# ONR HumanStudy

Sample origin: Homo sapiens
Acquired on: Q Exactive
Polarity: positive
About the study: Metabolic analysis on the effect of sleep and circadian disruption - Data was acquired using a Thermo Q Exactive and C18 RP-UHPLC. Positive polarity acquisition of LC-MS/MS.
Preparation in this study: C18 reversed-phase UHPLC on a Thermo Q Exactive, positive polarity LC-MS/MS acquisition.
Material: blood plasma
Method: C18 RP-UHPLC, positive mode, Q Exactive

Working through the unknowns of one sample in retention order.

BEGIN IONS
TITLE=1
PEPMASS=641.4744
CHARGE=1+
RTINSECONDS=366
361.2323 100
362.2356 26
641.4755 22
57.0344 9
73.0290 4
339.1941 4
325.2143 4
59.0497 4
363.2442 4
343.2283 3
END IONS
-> Tentative composition C38H66NaO6+. Another ion of the same compound would help confirm this.

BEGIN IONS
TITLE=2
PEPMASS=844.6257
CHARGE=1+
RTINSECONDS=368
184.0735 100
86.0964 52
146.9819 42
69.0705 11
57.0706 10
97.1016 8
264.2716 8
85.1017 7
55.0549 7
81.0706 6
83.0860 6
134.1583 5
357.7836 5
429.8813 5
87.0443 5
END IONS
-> Fragments with one fitting formula: 97.1016 C7H13+, 86.0964 C5H12N+, 85.1017 C6H13+, 83.0860 C6H11+, 81.0706 C6H9+, 69.0705 C5H9+, 57.0706 C4H9+, 55.0549 C4H7+. No formula scored well. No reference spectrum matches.

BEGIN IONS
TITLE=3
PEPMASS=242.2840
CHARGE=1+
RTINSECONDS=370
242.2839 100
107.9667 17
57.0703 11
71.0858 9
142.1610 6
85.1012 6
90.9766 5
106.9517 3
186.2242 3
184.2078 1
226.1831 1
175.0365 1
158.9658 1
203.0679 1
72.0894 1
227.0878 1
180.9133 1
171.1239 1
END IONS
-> The ion is C16H36N+.

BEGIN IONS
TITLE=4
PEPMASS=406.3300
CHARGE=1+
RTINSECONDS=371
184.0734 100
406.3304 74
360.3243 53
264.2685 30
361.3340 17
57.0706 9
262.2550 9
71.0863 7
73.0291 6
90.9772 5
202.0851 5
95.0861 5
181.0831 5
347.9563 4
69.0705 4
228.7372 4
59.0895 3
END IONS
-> Neutral losses: CH2O2 to 360.3243. Fragments with one fitting formula: 73.0291 C3H5O2+, 71.0863 C5H11+, 57.0706 C4H9+. No formula scored well. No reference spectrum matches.

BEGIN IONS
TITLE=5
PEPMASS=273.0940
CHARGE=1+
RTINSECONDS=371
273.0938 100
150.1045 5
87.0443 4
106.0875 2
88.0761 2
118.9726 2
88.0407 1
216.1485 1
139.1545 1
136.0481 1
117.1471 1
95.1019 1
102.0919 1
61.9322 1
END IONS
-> Tentative composition C10H18NaO7+. Another ion of the same compound would help confirm this.

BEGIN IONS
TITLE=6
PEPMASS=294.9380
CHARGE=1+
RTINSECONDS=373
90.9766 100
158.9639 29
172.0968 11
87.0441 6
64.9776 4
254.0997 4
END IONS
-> Reads as inorganic or metal-containing ion. (p = 0.80)

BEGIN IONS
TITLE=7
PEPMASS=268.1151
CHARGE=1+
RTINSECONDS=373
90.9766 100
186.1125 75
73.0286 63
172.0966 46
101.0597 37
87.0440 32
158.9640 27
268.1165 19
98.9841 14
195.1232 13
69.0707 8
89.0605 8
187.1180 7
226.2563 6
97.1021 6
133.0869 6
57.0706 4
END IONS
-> Fragments with one fitting formula: 133.0869 C6H13O3+, 97.1021 C7H13+, 89.0605 C4H9O2+, 87.0440 C4H7O2+, 73.0286 C3H5O2+, 69.0707 C5H9+. No formula scored well. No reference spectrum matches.

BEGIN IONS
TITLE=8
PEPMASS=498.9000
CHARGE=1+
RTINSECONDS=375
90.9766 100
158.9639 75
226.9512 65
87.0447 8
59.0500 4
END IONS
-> Probably not a sample metabolite as such: salt cluster ion, C7H3O10F6Na6+. (p = 0.96)

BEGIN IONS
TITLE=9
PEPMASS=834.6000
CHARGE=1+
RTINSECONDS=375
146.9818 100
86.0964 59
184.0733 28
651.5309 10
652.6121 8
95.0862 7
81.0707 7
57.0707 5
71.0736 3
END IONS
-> C46H86NNaO8P+; most likely C46H86NO8P as [M+Na]+. No structure assigned. Class: Glycerophospholipids. (p = 0.81).
Annotated peaks: 146.9818 C2H5NaO4P+ | 95.0862 C7H11+ | 86.0964 C5H12N+ | 81.0707 C6H9+ | 57.0707 C4H9+

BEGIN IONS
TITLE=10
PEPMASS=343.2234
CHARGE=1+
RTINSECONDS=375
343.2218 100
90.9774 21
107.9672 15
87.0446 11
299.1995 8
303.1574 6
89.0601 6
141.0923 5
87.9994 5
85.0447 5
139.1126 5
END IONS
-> Fragments with one fitting formula: 139.1126 C9H15O+, 89.0601 C4H9O2+, 87.0446 C4H7O2+. No formula scored well. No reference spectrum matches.

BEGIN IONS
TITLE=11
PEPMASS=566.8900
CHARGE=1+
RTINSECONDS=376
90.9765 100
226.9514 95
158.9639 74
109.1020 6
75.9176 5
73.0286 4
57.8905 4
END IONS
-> Reads as inorganic or metal-containing ion. (p = 0.80)

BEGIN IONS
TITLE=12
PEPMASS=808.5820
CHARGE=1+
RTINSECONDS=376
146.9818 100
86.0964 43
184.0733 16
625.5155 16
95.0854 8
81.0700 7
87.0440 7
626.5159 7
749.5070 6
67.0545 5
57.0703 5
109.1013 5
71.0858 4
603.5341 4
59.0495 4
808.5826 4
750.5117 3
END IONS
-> Tentative composition C44H84NNaO8P+. Class: Glycerophospholipids. (p = 0.77).
Annotated peaks: 808.5826 C44H84NNaO8P+ precursor | 749.5070 C41H75NaO8P+ (C3H9N lost) | 146.9818 C2H5NaO4P+ | 109.1013 C8H13+ | 95.0854 C7H11+ | 87.0440 C4H7O2+ | 86.0964 C5H12N+ | 81.0700 C6H9+ | 71.0858 C5H11+ | 67.0545 C5H7+ | 57.0703 C4H9+

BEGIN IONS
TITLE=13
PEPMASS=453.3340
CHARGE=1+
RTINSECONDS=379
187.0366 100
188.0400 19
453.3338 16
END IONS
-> C28H46NaO3+; most likely C28H46O3 as [M+Na]+. No structure assigned. Another ion of the same compound would help confirm this. (p = 0.71).
Annotated peaks: 453.3338 C28H46NaO3+ precursor | 187.0366 C9H8NaO3+

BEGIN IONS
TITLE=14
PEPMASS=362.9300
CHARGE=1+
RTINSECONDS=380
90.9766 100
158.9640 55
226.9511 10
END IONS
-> Probably not a sample metabolite as such: salt cluster ion, C2H9O10SNa6+. (p = 0.97)

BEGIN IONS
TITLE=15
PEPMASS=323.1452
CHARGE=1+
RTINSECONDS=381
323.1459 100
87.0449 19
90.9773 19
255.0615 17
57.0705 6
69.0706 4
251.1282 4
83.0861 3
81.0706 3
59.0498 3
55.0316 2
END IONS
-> Fragments with one fitting formula: 87.0449 C4H7O2+, 83.0861 C6H11+, 81.0706 C6H9+, 69.0706 C5H9+, 59.0498 C3H7O+, 57.0705 C4H9+. No formula scored well. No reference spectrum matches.
